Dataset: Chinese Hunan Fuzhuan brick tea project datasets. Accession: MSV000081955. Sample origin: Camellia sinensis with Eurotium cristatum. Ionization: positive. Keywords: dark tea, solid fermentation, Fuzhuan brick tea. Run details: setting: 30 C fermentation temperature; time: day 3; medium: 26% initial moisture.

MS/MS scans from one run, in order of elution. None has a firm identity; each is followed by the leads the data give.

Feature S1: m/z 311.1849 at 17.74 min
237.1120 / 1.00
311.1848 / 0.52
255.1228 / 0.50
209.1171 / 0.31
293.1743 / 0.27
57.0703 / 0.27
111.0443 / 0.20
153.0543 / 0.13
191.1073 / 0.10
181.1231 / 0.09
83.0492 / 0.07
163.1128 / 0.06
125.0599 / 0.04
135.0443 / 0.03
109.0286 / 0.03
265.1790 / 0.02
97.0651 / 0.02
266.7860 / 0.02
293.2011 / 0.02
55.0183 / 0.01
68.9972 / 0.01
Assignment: C17H27O5+; most likely C17H26O5 as [M+H]+. No structure assigned.
Peaks:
57.0703 = C4H9+
83.0492 = C5H7O+
111.0443 = C6H7O2+
153.0543 = C8H9O3+ loss of C9H18O2
163.1128 = C11H15O+ loss of C6H12O4
181.1231 = C11H17O2+ loss of C6H10O3
191.1073 = C12H15O2+ loss of C5H12O3
209.1171 = C12H17O3+ loss of C5H10O2
237.1120 = C13H17O4+ loss of C4H10O
255.1228 = C13H19O5+ loss of C4H8
293.1743 = C17H25O4+ loss of H2O
311.1848 = precursor

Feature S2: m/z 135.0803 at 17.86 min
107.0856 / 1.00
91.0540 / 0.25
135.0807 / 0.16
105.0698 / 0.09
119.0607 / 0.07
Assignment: C9H11O+; most likely C9H10O as [M+H]+. No structure assigned. Class: Benzene and substituted derivatives.
Peaks:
91.0540 = C7H7+ loss of C2H4O
105.0698 = C8H9+ loss of CH2O
107.0856 = C8H11+ loss of CO
135.0807 = precursor
Ranked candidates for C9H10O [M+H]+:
3,4-Dimethylbenzaldehyde, Cc1ccc(C=O)cc1C: 0.15
2,4-Dimethylbenzaldehyde, Cc1ccc(C=O)c(C)c1: 0.07
3,5-Dimethylbenzaldehyde, Cc1cc(C)cc(C=O)c1: 0.04
something else: 0.74

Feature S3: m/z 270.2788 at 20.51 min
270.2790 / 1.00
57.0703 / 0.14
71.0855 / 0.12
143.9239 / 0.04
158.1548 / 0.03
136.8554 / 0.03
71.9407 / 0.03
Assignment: C17H36NO+; most likely C17H35NO as [M+H]+. No structure assigned.
Peaks:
57.0703 = C4H9+
71.0855 = C5H11+ loss of C12H25NO
158.1548 = C9H20NO+ loss of C8H16
270.2790 = precursor

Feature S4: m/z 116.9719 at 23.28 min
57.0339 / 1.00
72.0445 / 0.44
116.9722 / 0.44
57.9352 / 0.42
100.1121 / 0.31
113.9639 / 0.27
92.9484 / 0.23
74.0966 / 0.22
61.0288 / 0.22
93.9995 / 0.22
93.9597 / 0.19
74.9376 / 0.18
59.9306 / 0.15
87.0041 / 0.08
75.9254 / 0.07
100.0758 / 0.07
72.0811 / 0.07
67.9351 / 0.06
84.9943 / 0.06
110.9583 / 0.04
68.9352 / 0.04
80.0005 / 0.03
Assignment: No confident match or formula.
